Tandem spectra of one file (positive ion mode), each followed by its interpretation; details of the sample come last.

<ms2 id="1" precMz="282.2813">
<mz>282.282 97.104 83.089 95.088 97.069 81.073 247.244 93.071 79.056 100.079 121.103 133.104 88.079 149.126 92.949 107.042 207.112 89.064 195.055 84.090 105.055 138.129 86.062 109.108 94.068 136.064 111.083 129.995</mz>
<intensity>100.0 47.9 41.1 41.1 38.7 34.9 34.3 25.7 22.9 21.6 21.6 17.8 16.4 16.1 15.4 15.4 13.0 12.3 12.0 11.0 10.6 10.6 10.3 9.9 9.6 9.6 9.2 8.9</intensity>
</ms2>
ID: Ion formula probably C18H36NO+. Some main peaks are unassigned, so the spectrum may be mixed. It comes off at 3.9 min.

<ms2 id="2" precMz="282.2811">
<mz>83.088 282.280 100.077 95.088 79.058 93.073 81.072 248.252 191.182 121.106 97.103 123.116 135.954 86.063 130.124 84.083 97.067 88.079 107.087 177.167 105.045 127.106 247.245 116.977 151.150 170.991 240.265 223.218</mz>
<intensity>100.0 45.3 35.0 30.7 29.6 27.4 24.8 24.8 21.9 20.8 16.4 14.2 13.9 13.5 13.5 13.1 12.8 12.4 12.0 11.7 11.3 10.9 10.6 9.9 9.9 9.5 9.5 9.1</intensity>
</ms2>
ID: Ion formula probably C18H36NO+. Some main peaks are unassigned, so the spectrum may be mixed. It comes off at 3.9 min.

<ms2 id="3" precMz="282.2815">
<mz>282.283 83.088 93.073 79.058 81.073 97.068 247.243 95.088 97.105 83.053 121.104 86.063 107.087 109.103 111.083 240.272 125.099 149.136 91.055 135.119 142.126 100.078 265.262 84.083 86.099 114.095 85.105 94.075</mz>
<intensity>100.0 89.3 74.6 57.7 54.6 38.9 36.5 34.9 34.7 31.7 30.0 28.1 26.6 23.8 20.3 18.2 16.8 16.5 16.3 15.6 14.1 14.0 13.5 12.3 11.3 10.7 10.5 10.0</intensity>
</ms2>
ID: Ion formula probably C18H36NO+. A better scan would help confirm this. Some main peaks are unassigned, so the spectrum may be mixed. It comes off at 3.7 min.

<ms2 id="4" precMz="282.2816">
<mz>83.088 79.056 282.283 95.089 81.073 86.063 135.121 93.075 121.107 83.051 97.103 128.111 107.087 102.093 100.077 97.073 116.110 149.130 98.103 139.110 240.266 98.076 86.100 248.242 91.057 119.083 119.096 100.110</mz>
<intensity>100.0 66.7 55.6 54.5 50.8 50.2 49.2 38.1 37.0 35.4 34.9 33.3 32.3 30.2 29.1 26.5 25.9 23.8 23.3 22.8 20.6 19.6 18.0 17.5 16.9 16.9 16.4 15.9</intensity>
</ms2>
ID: Not annotated. It comes off at 3.9 min.

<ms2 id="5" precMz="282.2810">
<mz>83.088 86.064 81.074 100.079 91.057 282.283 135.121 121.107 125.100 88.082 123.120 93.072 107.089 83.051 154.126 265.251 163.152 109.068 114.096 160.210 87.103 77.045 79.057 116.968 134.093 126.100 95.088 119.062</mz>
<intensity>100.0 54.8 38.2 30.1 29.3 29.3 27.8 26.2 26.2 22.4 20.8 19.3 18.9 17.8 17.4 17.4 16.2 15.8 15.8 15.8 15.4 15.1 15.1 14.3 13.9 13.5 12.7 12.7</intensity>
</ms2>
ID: Ion formula probably C18H36NO+. Some main peaks are unassigned, so the spectrum may be mixed. It comes off at 3.9 min.

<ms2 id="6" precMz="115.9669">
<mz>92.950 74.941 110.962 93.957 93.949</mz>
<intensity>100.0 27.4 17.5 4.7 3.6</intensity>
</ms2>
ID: Likely inorganic or metal-containing ion. It comes off at 4.5 min.

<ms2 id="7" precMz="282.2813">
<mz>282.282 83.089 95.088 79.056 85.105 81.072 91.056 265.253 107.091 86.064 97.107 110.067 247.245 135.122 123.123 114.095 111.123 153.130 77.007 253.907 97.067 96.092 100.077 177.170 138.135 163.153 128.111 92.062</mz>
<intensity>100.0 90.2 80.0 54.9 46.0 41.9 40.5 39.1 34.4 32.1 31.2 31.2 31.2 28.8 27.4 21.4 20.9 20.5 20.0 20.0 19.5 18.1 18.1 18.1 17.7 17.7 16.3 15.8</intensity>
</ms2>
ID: Ion formula C18H36NO+; adduct and structure open. Some main peaks are unassigned, so the spectrum may be mixed. It comes off at 3.8 min.

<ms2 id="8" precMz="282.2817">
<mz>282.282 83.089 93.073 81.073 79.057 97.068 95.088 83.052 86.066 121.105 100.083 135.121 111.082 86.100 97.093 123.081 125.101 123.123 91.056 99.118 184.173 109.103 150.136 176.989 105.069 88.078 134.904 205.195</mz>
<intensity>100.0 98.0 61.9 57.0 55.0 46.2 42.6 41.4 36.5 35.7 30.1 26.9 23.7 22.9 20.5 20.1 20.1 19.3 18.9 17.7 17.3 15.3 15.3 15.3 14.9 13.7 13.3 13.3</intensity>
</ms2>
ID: Ion formula probably C18H36NO+. Some main peaks are unassigned, so the spectrum may be mixed. It comes off at 3.8 min.

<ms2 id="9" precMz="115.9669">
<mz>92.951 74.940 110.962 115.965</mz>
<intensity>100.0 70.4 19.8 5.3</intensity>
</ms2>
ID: Likely inorganic or metal-containing ion. It comes off at 4.0 min.

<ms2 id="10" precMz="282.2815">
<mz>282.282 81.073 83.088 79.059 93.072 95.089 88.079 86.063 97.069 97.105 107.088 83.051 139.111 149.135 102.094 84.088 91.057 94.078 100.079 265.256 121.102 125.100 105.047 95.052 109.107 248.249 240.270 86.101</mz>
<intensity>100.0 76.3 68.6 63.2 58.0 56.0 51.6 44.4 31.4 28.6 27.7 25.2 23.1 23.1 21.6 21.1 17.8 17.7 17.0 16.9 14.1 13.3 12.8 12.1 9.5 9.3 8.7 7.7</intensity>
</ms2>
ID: Ion formula probably C18H36NO+. Some main peaks are unassigned, so the spectrum may be mixed. It comes off at 3.8 min.

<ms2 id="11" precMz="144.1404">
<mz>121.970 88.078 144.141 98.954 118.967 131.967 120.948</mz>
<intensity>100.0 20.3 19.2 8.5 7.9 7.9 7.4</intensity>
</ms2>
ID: Likely inorganic or metal-containing ion. A better scan would help confirm this. It comes off at 4.5 min.

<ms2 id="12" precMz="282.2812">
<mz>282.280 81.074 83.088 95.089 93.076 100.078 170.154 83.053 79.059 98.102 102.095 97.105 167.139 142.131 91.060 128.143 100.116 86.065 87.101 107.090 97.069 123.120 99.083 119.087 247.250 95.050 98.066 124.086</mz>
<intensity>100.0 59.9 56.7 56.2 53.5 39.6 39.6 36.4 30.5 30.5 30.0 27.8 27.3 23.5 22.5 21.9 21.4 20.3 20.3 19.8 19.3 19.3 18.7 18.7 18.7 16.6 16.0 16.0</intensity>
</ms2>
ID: Ion formula C18H36NO+; adduct and structure open. A better scan would help confirm this. Some main peaks are unassigned, so the spectrum may be mixed. It comes off at 3.9 min.

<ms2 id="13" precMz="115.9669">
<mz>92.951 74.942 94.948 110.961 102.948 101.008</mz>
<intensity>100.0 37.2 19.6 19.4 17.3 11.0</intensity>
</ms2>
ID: Likely inorganic or metal-containing ion. It comes off at 4.5 min.

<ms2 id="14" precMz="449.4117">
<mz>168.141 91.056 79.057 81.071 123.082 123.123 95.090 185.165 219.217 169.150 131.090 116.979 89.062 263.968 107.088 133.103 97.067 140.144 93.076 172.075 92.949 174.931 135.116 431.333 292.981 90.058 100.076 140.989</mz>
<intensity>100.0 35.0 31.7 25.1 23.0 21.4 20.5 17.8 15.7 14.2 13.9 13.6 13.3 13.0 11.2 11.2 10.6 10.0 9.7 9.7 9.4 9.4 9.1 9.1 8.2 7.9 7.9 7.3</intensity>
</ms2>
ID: Unassigned. It comes off at 3.7 min.

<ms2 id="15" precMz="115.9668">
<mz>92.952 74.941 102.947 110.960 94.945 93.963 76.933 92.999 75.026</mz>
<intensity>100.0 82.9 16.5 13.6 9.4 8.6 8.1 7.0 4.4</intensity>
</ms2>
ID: Likely inorganic or metal-containing ion. It comes off at 3.9 min.

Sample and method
Instrument: maXis
Sample: run type: blank
Study: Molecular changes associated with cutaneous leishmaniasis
